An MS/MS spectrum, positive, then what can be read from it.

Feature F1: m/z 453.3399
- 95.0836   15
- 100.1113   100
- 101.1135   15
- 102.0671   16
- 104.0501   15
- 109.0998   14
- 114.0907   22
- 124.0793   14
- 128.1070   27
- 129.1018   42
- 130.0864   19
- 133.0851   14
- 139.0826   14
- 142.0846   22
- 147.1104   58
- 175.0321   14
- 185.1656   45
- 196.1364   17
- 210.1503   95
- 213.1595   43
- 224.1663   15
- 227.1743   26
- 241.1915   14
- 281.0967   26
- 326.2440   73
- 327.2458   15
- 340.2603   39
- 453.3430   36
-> Small ions: 147.1104 C6H15N2O2+, 100.1113 C6H14N+. Formula: undetermined. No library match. tR 496 s.

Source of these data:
Organism: Photorhabdus or Xenorhabdus
Acquired on: impact
Preparation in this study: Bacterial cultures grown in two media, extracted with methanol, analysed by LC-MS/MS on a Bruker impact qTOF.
Sample: method: Bruker impact qTOF LC-MS/MS; material: bacterial culture extract; extract: methanol
Data set: PhotoXeno Thai screen
